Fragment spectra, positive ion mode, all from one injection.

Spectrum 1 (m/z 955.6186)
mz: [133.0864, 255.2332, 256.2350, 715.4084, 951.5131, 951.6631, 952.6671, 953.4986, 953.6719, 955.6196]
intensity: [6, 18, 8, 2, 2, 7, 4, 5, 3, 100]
The ion is C46H92NaO18+. This ion alone may not settle the call. Retention time: 6.8 min.

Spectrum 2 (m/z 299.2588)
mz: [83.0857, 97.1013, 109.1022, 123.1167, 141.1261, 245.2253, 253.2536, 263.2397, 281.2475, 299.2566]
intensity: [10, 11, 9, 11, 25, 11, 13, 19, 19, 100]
The ion is C18H35O3+. Retention time: 6.6 min.

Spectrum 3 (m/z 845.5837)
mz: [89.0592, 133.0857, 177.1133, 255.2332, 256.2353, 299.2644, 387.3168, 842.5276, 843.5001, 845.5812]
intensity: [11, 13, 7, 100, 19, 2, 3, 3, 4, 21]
Tentative composition C42H85O16+. This ion alone may not settle the call. Retention time: 6.8 min.

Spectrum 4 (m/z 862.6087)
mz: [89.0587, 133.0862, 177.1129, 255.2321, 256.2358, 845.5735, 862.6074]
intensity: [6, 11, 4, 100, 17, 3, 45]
[M+NH4]+ of C42H84O16; probably CCCCCCCCCCCCCC(=O)OCCOCCOCCOCCOCCOCCOCCOCCOCCOCCOCCOCCOCCOCCO or a near isomer. Class: Fatty Acyls. Retention time: 6.8 min.
Peak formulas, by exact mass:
89.0587: C4H9O2+
133.0862: C6H13O3+
255.2321: C16H31O2+
862.6074: C42H88NO16+ (precursor)
Structure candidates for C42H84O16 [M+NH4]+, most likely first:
CCCCCCCCCCCCCC(=O)OCCOCCOCCOCCOCCOCCOCCOCCOCCOCCOCCOCCOCCOCCO, p=0.78
not listed, p=0.22

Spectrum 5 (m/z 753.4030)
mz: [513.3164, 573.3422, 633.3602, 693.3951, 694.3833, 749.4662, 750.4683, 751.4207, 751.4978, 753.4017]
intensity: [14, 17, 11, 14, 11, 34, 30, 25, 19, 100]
Mass differences fit C6H12O6 to 573.3422. Retention time: 6.7 min.

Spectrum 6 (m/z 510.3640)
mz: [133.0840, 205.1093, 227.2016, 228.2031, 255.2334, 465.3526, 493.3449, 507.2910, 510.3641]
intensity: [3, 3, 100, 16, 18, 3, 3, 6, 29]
Tentative composition C25H52NO9+. A better scan would help confirm this. Retention time: 6.8 min.

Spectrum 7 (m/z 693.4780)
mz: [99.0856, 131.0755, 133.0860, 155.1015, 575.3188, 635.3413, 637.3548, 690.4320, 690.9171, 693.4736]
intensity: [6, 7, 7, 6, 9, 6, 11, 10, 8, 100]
Tentative composition C36H69O12+. A better scan would help confirm this. Retention time: 6.5 min.

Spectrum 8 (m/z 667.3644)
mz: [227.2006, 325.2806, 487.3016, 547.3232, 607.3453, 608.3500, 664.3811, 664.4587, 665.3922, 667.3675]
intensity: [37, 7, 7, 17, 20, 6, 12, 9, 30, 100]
Mass differences fit C2H4O2 to 607.3453, C6H12O6 to 487.3016. Retention time: 6.7 min.

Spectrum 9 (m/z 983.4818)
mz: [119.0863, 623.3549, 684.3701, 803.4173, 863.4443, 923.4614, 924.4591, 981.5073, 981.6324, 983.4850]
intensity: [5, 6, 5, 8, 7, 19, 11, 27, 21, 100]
Tentative composition C47H76NaO20+. Retention time: 6.6 min.
Peak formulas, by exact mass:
623.3549: C35H52NaO8+
803.4173: C41H64NaO14+
863.4443: C45H67O16+
983.4850: C47H76NaO20+ (precursor)

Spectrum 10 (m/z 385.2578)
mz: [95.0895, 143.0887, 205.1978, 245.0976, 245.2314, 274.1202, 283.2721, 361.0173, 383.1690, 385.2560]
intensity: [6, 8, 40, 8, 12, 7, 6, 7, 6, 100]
No confident match or formula. Retention time: 6.5 min.

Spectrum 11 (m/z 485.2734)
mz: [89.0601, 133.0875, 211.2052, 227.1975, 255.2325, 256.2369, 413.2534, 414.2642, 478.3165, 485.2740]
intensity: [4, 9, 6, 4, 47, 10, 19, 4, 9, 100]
Tentative composition C25H41O9+. The call may need more than this one scan. Retention time: 6.8 min.
Peak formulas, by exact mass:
89.0601: C4H9O2+
211.2052: C14H27O+
255.2325: C16H31O2+
413.2534: C22H37O7+ (C3H4O2 lost)
485.2740: C25H41O9+ (precursor)

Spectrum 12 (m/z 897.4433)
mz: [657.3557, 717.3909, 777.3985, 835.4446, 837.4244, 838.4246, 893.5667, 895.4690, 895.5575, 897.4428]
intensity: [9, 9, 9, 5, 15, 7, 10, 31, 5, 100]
Tentative composition C43H70NaO18+. A better scan would help confirm this. Retention time: 6.5 min.
Peak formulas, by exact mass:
657.3557: C35H54NaO10+
777.3985: C39H62NaO14+
835.4446: C42H68NaO15+ (CH2O3 lost)
897.4428: C43H70NaO18+ (precursor)

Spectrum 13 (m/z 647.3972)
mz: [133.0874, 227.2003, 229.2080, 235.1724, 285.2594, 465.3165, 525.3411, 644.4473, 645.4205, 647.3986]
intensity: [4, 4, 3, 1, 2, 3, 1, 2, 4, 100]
No annotation. Retention time: 6.6 min.

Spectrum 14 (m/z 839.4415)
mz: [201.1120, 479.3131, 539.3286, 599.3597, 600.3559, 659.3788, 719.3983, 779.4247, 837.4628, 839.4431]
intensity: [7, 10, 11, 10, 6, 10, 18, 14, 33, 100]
Tentative composition C41H68NaO16+. A better scan would help confirm this. Retention time: 6.7 min.
Peak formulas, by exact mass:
201.1120: C10H17O4+
479.3131: C29H44NaO4+
599.3597: C28H55O13+
659.3788: C35H56NaO10+
779.4247: C41H63O14+ (H5NaO2 lost)
839.4431: C41H68NaO16+ (precursor)

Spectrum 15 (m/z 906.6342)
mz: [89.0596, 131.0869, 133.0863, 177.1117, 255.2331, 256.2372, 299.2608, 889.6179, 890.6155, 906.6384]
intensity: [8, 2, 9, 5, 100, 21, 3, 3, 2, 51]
Tentative composition C62H84NO4+. This ion alone may not settle the call. Retention time: 6.8 min.

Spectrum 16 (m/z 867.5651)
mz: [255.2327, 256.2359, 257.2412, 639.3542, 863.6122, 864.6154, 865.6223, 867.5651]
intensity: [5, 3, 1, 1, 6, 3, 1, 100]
Tentative composition C42H84NaO16+. This ion alone may not settle the call. Retention time: 6.8 min.

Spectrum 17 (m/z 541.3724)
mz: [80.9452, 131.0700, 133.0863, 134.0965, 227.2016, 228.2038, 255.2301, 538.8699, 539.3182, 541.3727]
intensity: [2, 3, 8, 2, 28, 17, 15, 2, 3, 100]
Tentative composition C30H53O8+. Retention time: 6.7 min.

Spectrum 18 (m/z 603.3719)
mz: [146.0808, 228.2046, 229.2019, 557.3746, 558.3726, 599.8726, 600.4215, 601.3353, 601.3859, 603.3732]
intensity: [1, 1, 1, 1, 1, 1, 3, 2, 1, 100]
Tentative composition C29H56NaO11+. This ion alone may not settle the call. Retention time: 6.7 min.

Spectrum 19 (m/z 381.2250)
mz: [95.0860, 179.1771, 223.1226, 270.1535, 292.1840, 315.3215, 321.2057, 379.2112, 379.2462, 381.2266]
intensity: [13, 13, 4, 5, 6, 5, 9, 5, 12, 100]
Tentative composition C19H34NaO6+. A better scan would help confirm this. Retention time: 6.5 min.

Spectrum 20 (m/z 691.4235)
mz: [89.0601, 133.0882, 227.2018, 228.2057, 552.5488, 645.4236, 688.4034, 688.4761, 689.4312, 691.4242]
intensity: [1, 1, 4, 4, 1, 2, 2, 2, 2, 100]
Tentative composition C33H64NaO13+. This ion alone may not settle the call. Retention time: 6.7 min.

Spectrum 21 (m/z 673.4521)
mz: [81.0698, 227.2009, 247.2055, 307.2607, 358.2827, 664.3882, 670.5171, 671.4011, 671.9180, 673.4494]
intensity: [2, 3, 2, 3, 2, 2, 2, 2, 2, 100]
Tentative composition C36H65O11+. A better scan would help confirm this. Retention time: 6.7 min.

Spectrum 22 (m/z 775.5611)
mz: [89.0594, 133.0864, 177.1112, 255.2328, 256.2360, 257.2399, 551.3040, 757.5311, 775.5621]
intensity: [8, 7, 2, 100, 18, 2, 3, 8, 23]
Tentative composition C39H81O14+. What was isolated is the M+2 isotope of that ion. Retention time: 6.8 min.

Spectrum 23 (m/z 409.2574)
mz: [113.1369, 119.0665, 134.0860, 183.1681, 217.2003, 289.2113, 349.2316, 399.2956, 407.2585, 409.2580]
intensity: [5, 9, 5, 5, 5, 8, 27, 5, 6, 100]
Tentative composition C23H37O6+. A better scan would help confirm this. Retention time: 6.7 min.

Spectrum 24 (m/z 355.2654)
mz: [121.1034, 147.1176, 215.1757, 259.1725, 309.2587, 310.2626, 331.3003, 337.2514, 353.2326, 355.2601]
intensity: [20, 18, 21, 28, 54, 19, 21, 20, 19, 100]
Tentative composition C24H35O2+. A better scan would help confirm this. Retention time: 6.6 min.

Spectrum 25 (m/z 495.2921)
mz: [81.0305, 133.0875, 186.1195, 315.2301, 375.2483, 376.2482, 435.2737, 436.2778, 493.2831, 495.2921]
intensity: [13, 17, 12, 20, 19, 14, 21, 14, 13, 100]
Tentative composition C25H44NaO8+. A better scan would help confirm this. Retention time: 6.5 min.

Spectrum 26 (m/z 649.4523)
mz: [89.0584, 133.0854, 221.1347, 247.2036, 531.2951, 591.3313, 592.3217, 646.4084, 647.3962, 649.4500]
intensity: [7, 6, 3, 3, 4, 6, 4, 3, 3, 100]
Tentative composition C32H66NaO11+. A better scan would help confirm this. Retention time: 6.5 min.

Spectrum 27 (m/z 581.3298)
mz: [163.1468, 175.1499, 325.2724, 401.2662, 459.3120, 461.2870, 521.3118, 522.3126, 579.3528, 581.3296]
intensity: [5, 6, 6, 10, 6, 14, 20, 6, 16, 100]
Tentative composition C31H49O10+. A better scan would help confirm this. Retention time: 6.6 min.
Peak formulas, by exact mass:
163.1468: C12H19+
325.2724: C20H37O3+
401.2662: C25H37O4+
459.3120: C28H43O5+
461.2870: C27H41O6+
521.3118: C29H45O8+ (C2H4O2 lost)
581.3296: C31H49O10+ (precursor)

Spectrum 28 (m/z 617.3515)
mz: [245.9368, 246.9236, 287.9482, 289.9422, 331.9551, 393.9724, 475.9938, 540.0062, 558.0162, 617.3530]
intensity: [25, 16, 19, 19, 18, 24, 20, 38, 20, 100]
Tentative composition C31H53O12+. This ion alone may not settle the call. Some main peaks are unassigned, so the spectrum may be mixed. Retention time: 6.7 min.

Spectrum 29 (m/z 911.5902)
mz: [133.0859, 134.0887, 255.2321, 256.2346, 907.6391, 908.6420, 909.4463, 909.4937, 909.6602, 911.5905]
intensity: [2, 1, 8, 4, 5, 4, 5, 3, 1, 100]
[M+Na]+ of C44H88O17; probably CCCCCCCCCCCCCC(=O)OCCOCCOCCOCCOCCOCCOCCOCCOCCOCCOCCOCCOCCOCCOCCO or a near isomer. Retention time: 6.8 min.

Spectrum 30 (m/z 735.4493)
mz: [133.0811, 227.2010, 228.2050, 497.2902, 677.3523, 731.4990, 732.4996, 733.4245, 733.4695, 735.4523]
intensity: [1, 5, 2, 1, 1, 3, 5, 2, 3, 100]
Tentative composition C35H68NaO14+. This ion alone may not settle the call. Retention time: 6.6 min.

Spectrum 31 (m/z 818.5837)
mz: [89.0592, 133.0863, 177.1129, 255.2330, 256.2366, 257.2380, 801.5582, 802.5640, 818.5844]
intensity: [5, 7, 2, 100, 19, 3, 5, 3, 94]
Tentative composition C40H84NO15+. A better scan would help confirm this. Retention time: 6.8 min.

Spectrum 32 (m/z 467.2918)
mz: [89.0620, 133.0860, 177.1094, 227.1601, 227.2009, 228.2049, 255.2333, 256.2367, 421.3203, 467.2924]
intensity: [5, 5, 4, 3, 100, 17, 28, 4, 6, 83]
[M+Na]+ of C31H40O2; best candidate, uncertain: Menaquinone-4, CC(C)=CCCC(C)=CCCC(C)=CCCC(C)=CCC1=C(C)C(=O)c2ccccc2C1=O. A better scan would help confirm this. Retention time: 6.8 min.
Peak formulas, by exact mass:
227.2009: C14H27O2+
467.2924: C31H40NaO2+ (precursor)
Structure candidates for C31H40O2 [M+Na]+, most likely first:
Menaquinone-4, CC(C)=CCCC(C)=CCCC(C)=CCCC(C)=CCC1=C(C)C(=O)c2ccccc2C1=O, p=0.53
not listed, p=0.47

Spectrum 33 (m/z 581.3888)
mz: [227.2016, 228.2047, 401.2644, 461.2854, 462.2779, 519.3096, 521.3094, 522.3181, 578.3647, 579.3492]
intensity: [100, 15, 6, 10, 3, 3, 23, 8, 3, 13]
Tentative composition C29H57O11+. A better scan would help confirm this. Retention time: 6.7 min.

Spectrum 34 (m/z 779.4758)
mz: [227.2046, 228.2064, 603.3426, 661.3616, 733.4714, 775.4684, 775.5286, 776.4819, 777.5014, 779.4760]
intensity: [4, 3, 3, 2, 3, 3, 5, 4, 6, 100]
Mass differences fit CH2O2 to 733.4714. Retention time: 6.6 min.

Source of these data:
Sample origin: Homo sapiens
Acquired on: maXis
Study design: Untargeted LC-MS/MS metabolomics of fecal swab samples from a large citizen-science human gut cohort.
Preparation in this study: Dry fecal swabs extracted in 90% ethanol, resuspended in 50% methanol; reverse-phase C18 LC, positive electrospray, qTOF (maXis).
Clinical group: healthy
Extract: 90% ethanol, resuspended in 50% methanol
Material: feces
Title: AmericanGut3K dataset
